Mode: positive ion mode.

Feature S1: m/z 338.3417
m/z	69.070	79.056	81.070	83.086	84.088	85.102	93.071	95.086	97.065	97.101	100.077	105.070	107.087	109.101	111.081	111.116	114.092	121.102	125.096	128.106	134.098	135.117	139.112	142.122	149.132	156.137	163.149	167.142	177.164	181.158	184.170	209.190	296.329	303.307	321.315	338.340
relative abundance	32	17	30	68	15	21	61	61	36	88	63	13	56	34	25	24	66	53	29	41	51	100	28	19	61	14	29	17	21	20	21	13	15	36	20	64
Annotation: Ion C22H44NO+, likely [M+H]+ of C22H43NO; structure open. Confidence 0.94. Elutes at 6.7 min.

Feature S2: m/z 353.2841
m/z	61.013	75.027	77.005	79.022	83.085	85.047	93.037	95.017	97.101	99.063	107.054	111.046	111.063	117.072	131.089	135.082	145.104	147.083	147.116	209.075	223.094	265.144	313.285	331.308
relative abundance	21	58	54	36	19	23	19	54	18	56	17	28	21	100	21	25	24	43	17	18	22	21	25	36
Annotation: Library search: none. No formula scored well. Low-mass fragments fit 135.082 C9H11O+, 97.101 C7H13+, 83.085 C6H11+. Elutes at 5.9 min.

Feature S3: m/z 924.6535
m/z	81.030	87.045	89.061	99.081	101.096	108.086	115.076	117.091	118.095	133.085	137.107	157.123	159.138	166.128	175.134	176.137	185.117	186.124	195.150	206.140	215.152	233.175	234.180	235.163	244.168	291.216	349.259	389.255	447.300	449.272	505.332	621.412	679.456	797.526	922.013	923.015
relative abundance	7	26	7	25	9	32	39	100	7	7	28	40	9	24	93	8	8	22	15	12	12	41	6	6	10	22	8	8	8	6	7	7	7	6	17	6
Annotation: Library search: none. No formula scored well. Low-mass fragments fit 115.076 C6H11O2+, 99.081 C6H11O+, 87.045 C4H7O2+. Elutes at 6.6 min.

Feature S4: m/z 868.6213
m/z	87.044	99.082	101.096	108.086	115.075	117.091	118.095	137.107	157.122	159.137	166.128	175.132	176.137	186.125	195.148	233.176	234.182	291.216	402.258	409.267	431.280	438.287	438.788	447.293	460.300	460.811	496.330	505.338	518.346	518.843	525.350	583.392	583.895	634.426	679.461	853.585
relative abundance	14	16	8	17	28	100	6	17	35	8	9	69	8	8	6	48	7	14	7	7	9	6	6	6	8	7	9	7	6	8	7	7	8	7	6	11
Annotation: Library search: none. No formula scored well. Low-mass fragments fit 137.107 C8H13N2+, 101.096 C6H13O+, 87.044 C4H7O2+. Elutes at 6.4 min.

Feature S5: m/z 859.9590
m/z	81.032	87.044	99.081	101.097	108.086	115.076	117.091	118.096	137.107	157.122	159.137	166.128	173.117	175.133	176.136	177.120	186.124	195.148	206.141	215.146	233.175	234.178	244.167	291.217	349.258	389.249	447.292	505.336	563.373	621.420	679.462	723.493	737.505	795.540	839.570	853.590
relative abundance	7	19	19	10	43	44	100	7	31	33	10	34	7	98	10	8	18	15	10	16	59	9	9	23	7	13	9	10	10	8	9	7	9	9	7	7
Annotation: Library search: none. No formula scored well. Low-mass fragments fit 101.097 C6H13O+, 99.081 C6H11O+, 87.044 C4H7O2+. Elutes at 6.6 min.

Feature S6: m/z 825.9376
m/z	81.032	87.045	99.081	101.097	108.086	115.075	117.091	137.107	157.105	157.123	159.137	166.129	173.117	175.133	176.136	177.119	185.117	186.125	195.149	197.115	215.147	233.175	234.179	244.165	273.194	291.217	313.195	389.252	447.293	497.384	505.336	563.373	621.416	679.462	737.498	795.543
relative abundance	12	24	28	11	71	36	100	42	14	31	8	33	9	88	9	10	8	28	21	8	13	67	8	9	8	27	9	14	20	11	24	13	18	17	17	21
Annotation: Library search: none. No formula scored well. Low-mass fragments fit 101.097 C6H13O+, 99.081 C6H11O+, 87.045 C4H7O2+. Elutes at 6.5 min.

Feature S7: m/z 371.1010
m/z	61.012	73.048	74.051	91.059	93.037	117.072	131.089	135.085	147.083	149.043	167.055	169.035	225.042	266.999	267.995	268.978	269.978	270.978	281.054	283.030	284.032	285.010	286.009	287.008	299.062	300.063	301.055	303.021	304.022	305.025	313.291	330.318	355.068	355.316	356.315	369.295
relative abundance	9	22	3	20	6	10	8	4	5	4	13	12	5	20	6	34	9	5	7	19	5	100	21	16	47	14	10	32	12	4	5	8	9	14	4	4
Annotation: Likely siloxane background ion. Confidence 0.95. Elutes at 6.6 min.

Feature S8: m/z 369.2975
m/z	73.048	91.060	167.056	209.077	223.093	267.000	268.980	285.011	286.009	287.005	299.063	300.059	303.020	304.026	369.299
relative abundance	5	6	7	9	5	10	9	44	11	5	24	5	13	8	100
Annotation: Likely siloxane background ion. Confidence 0.95. Elutes at 6.2 min.

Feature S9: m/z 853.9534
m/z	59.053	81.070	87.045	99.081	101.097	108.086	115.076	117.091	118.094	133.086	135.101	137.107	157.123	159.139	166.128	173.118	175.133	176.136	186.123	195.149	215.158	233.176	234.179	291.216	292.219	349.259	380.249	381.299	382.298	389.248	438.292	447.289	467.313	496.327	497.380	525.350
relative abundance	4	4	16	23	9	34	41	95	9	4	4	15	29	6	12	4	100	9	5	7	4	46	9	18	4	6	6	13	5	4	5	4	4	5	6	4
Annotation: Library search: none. No formula scored well. Low-mass fragments fit 159.139 C9H19O2+, 101.097 C6H13O+, 99.081 C6H11O+, 87.045 C4H7O2+. Elutes at 6.5 min.

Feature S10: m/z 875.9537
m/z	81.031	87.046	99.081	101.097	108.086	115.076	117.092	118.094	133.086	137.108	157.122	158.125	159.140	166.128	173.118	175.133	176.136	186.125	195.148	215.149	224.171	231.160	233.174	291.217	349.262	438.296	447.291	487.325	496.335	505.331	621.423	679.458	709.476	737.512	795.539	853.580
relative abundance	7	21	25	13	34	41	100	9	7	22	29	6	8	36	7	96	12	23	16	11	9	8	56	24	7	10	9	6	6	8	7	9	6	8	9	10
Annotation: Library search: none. No formula scored well. Low-mass fragments fit 137.108 C8H13N2+, 117.092 C6H13O2+, 101.097 C6H13O+, 99.081 C6H11O+. Elutes at 6.4 min.

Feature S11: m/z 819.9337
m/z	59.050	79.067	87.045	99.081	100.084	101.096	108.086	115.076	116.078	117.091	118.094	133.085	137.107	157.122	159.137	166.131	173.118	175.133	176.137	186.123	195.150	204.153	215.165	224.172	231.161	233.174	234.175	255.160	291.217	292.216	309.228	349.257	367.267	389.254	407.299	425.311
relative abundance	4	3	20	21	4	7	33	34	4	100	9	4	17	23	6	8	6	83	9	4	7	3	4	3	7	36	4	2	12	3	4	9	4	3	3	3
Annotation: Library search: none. No formula scored well. Low-mass fragments fit 173.118 C9H17O3+, 137.107 C8H13N2+, 117.091 C6H13O2+, 99.081 C6H11O+, 87.045 C4H7O2+. Elutes at 6.4 min.

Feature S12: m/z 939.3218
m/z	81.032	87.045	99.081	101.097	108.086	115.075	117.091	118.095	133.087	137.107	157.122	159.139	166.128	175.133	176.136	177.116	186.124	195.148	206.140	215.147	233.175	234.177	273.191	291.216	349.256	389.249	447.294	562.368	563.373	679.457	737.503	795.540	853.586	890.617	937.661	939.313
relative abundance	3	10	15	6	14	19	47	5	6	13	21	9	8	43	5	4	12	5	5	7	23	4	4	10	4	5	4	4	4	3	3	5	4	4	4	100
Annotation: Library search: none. No formula scored well. Low-mass fragments fit 159.139 C9H19O2+, 137.107 C8H13N2+, 133.087 C6H13O3+, 99.081 C6H11O+, 87.045 C4H7O2+. Elutes at 6.7 min.

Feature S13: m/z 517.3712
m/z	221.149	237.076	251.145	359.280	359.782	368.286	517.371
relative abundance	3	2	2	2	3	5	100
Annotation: Ion formula probably C26H54NaO8+. Another ion of the same compound would help confirm this. Elutes at 5.6 min.

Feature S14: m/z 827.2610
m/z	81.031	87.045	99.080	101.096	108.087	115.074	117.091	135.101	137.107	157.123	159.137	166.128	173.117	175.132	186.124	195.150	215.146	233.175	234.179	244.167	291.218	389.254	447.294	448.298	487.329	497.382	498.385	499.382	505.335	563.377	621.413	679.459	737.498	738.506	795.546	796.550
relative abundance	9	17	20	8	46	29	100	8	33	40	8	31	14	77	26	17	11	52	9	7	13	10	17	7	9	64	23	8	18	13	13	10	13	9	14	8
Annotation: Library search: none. No formula scored well. Low-mass fragments fit 137.107 C8H13N2+, 87.045 C4H7O2+. Elutes at 6.3 min.

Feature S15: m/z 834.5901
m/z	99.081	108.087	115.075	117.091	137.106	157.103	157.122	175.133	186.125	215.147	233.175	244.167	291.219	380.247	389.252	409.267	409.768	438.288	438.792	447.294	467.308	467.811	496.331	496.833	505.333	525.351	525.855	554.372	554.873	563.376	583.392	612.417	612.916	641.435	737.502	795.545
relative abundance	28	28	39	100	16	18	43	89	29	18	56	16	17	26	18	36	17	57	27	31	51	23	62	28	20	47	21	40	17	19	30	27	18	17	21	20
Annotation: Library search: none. No formula scored well. Low-mass fragments fit 99.081 C6H11O+. Elutes at 6.7 min.

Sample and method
MS platform: impact HD
Sample metadata: run type: blank
Data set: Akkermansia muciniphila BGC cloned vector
Tags: Gut microbiome, Akkermansia muciniphila
